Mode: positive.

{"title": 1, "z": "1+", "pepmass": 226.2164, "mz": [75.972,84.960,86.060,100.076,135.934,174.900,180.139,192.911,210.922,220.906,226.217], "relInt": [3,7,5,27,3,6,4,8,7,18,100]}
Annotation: The ion is C14H28NO+. This scan alone may not settle the call. Observed at 265 s.

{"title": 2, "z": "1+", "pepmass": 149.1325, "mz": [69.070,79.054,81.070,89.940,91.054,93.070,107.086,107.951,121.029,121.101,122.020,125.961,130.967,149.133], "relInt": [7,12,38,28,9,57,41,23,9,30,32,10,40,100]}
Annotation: Likely formula C11H18O ([M+H-H2O]+, ion C11H17+). This scan alone may not settle the call. Observed at 265 s.
Possible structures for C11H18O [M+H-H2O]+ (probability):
- 2,4-Undecadienal, CCCCCCC=CC=CC=O, p=0.31
- Nopol, CC1(C)C2CC=C(CCO)C1C2, p=0.06
- undeca-1,5,7-trien-4-ol, C=CCC(O)C=CC=CCCC, p=0.04
- something else, p=0.59
Peak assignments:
- 69.070 C5H9+ (C6H8 lost)
- 79.054 C6H7+ (C5H10 lost)
- 81.070 C6H9+ (C5H8 lost)
- 91.054 C7H7+ (C4H10 lost)
- 93.070 C7H9+ (C4H8 lost)
- 107.086 C8H11+ (C3H6 lost)
- 121.101 C9H13+ (C2H4 lost)
- 149.133 precursor

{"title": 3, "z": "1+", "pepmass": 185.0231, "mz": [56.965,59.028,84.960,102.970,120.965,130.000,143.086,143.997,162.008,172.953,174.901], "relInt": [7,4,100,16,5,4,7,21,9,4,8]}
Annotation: Reads as calcium adduct ion (CaC5H9N2O3+). Observed at 267 s.

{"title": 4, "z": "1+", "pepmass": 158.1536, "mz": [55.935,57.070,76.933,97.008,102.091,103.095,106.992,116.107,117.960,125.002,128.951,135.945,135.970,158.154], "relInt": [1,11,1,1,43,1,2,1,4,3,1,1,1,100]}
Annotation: Likely formula C9H19NO ([M+H]+, ion C9H20NO+). This scan alone may not settle the call. Observed at 278 s.
Peak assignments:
- 57.070 C4H9+
- 102.091 C5H12NO+ (C4H8 lost)
- 158.154 precursor

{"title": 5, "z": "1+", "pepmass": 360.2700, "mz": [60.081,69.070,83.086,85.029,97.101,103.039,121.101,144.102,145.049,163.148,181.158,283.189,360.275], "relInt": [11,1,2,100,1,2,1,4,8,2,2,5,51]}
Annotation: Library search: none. Formula: undetermined. Small ions: 85.029 C4H5O2+, 60.081 C3H10N+. Often a marker: 85.029 (the acylcarnitine marker); isomers are possible. Observed at 279 s.

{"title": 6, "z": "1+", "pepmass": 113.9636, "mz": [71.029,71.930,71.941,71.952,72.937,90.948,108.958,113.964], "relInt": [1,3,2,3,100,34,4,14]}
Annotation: Reads as iron adduct ion (FeC2H4NO+). Observed at 280 s.

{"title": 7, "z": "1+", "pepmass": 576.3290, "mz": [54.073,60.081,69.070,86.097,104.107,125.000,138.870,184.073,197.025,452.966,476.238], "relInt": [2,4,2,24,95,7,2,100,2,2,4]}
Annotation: Likely formula C28H50NO9P ([M+H]+, ion C28H51NO9P+). Likely class: Glycerophospholipids. Observed at 283 s.
Peak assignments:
- 60.081 C3H10N+
- 86.097 C5H12N+
- 104.107 C5H14NO+
- 125.000 C2H6O4P+
- 184.073 C5H15NO4P+

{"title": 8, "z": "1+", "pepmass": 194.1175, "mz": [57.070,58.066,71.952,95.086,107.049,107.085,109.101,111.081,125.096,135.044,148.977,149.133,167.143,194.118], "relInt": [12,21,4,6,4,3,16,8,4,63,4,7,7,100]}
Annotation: Likely formula C11H16NO2 ([M]+, ion C11H16NO2+). Observed at 287 s.
Possible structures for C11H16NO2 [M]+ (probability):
- (4-carboxyphenyl)methyl-trimethylazanium, C[N+](C)(C)Cc1ccc(C(=O)O)cc1, p=0.46
- something else, p=0.54
Peak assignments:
- 57.070 C4H9+
- 58.066 C3H8N+
- 95.086 C7H11+ (C4H5NO2 lost)
- 107.049 C7H7O+ (C4H9NO lost)
- 107.085 C8H11+ (C3H5NO2 lost)
- 109.101 C8H13+ (C3H3NO2 lost)
- 111.081 C7H11O+ (C4H5NO lost)
- 125.096 C8H13O+ (C3H3NO lost)
- 135.044 C8H7O2+ (C3H9N lost)
- 194.118 precursor

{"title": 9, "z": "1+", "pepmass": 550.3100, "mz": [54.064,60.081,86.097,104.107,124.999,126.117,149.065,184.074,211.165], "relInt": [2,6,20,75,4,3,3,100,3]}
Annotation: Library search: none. Formula: undetermined. Small ions: 104.107 C5H14NO+, 86.097 C5H12N+, 60.081 C3H10N+. Often a marker: 104.107 (choline); isomers are possible. Observed at 287 s.

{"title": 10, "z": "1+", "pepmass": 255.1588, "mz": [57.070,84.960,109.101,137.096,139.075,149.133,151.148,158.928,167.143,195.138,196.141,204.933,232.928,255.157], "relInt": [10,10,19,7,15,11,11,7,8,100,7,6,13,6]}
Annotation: Likely formula C14H22O4 ([M+H]+, ion C14H23O4+). Observed at 287 s.
Peak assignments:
- 57.070 C4H9+
- 109.101 C8H13+
- 137.096 C9H13O+
- 139.075 C8H11O2+
- 149.133 C11H17+
- 151.148 C11H19+
- 167.143 C11H19O+ (C3H4O3 lost)
- 195.138 C12H19O2+ (C2H4O2 lost)
- 255.157 precursor

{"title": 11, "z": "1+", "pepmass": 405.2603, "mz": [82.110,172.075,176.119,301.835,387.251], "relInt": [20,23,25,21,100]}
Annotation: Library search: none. Formula: undetermined. Precursor loses H2O to 387.251. Observed at 291 s.

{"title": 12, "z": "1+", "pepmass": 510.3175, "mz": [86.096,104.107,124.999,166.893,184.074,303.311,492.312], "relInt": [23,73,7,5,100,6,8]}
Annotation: Tentatively the lipid LPC 16:1;O (C24H48NO8P, [M+H]+). Observed at 292 s.
Peak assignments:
- 86.096 C5H12N+
- 104.107 C5H14NO+
- 124.999 C2H6O4P+
- 184.074 C5H15NO4P+

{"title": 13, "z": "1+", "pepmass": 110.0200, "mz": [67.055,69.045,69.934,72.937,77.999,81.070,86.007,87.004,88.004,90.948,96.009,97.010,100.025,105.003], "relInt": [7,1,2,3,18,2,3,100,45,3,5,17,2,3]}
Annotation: Reads as magnesium adduct ion (MgC2H4N3O+). Observed at 292 s.

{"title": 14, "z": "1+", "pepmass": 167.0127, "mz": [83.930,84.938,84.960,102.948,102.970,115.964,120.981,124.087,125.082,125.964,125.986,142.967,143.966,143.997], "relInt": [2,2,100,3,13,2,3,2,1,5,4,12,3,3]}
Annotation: Reads as inorganic or metal-containing ion. Observed at 292 s.

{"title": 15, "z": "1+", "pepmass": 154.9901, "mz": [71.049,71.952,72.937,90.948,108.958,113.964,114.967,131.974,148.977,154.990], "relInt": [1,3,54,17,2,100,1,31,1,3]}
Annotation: Reads as inorganic or metal-containing ion. Observed at 296 s.

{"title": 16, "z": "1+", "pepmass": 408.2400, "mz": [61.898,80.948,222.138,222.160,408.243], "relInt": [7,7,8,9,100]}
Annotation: [M+H]+ of C22H34ClN3O2; probably Bidisomide, CC(=O)N(CCC(CCN1CCCCC1)(C(N)=O)c1ccccc1Cl)C(C)C or a near isomer. This scan alone may not settle the call. Observed at 297 s.
Possible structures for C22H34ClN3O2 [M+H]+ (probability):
- Bidisomide, CC(=O)N(CCC(CCN1CCCCC1)(C(N)=O)c1ccccc1Cl)C(C)C, p=0.28
- something else, p=0.72
Peak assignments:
- 222.138 C9H21ClN3O+
- 222.160 C12H20N3O+
- 408.243 precursor

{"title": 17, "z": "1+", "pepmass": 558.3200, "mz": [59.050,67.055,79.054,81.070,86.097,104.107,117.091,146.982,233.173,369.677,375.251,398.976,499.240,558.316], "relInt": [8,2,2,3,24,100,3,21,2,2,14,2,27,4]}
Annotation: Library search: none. Formula: undetermined. Small ions: 104.107 C5H14NO+, 86.097 C5H12N+, 59.050 C3H7O+. Often a marker: 104.107 (choline), 86.097 (leucine or isoleucine immonium); isomers are possible. Observed at 297 s.

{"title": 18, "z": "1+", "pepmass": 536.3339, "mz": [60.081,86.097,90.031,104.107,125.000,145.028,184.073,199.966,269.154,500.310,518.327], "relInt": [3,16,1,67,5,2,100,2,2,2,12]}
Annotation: Tentatively the lipid LPC 18:2;O (C26H50NO8P, [M+H]+). Observed at 299 s.
Peak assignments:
- 86.097 C5H12N+
- 104.107 C5H14NO+
- 125.000 C2H6O4P+
- 184.073 C5H15NO4P+

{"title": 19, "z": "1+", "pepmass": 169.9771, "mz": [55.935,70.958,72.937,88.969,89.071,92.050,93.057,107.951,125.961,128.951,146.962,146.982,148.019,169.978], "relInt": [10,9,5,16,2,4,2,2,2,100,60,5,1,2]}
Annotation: Reads as inorganic or metal-containing ion. Observed at 300 s.

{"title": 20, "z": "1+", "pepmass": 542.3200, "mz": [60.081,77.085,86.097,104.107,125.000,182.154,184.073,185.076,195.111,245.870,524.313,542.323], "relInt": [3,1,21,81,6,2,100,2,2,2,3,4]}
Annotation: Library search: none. Formula: undetermined. Small ions: 104.107 C5H14NO+, 86.097 C5H12N+. Often a marker: 104.107 (choline); isomers are possible. Observed at 301 s.

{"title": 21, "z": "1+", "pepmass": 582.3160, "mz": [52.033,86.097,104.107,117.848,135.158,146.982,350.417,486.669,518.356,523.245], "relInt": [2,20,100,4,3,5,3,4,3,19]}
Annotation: Tentatively the lipid PC 20:3 (C28H50NO8P, [M+Na]+). Observed at 302 s.
Peak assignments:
- 86.097 C5H12N+
- 104.107 C5H14NO+
- 146.982 C2H5NaO4P+
- 523.245 C25H41NaO8P+ (C3H9N lost)

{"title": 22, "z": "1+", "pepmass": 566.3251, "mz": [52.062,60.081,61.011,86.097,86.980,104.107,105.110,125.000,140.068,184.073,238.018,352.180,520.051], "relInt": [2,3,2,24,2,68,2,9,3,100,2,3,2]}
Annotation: Ion formula probably C30H49NO7P+. Observed at 303 s.
Peak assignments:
- 86.097 C5H12N+
- 104.107 C5H14NO+
- 125.000 C2H6O4P+
- 184.073 C5H15NO4P+

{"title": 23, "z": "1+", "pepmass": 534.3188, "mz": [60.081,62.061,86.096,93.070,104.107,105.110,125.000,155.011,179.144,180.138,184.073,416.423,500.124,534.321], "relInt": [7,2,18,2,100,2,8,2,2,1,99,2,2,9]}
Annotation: Likely the lipid PC 18:2 (C26H48NO8P, [M+H]+). Observed at 303 s.
Peak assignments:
- 60.081 C3H10N+
- 86.096 C5H12N+
- 104.107 C5H14NO+
- 125.000 C2H6O4P+
- 184.073 C5H15NO4P+
- 534.321 precursor

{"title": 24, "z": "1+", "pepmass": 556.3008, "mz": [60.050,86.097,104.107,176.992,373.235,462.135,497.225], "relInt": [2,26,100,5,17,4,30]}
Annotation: Likely formula C26H48NO8P ([M+Na]+, ion C26H48NNaO8P+). Likely class: Glycerophospholipids. Observed at 304 s.
Possible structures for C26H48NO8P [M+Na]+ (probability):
- CCCCCc1oc(CCCCCCC(=O)OCC(O)COP(=O)([O-])OCC[N+](C)(C)C)c(C)c1C (in silico), p=0.12
- CCCCCc1oc(CCCCCCC(=O)OC(CO)COP(=O)([O-])OCC[N+](C)(C)C)c(C)c1C (in silico), p=0.05
- something else, p=0.83
Peak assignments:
- 86.097 C5H12N+
- 104.107 C5H14NO+
- 176.992 C3H7NaO5P+

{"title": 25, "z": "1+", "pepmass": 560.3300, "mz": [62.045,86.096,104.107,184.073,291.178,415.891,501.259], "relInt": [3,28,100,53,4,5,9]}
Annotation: Likely the lipid LPC 18:1;O (C26H52NO8P, [M+Na]+). This ion alone may not settle the call. Observed at 305 s.
Peak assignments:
- 86.096 C5H12N+
- 104.107 C5H14NO+
- 501.259 C23H43NaO8P+ (C3H9N lost)

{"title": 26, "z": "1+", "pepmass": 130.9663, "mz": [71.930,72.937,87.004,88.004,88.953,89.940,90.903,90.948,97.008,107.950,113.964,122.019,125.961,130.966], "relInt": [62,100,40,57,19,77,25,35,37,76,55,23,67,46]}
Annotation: Reads as iron adduct ion (FeC2H5NO2+). Observed at 305 s.

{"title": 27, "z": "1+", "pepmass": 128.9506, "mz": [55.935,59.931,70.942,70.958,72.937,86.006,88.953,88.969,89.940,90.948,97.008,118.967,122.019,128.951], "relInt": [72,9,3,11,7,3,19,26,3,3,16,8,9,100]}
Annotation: Reads as inorganic or metal-containing ion. Observed at 307 s.

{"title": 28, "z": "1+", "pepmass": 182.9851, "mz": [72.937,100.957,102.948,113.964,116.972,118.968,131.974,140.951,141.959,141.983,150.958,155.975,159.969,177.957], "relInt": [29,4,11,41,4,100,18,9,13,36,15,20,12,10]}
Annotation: Reads as inorganic or metal-containing ion. Observed at 308 s.

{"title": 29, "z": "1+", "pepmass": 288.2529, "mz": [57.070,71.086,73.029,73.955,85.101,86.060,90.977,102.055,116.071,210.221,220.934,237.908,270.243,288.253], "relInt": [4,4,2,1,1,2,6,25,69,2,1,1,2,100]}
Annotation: [M+H]+ of C16H33NO3; probably 2-(dodecylamino)-3-hydroxybutanoic acid, CCCCCCCCCCCCNC(C(=O)O)C(C)O or a near isomer. Likely class: Carboxylic acids and derivatives. Observed at 309 s.
Possible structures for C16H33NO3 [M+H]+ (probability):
- 2-(dodecylamino)-3-hydroxybutanoic acid, CCCCCCCCCCCCNC(C(=O)O)C(C)O, p=0.35
- 3-[2-hydroxydodecyl(methyl)amino]propanoic acid, CCCCCCCCCCC(O)CN(C)CCC(=O)O, p=0.06
- something else, p=0.59
Peak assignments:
- 57.070 C4H9+
- 71.086 C5H11+
- 102.055 C4H8NO2+
- 116.071 C5H10NO2+
- 288.253 precursor

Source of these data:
Species: Mus musculus
Instrument: Q Exactive
Study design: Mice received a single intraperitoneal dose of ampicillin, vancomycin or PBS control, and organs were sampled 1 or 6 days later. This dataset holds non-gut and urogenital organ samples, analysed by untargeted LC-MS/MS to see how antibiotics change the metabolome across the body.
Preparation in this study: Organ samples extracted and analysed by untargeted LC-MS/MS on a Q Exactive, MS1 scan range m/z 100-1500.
Sample: sex: female; material: lung
Project: ABX 3D Mouse Plates 22-28
Accession: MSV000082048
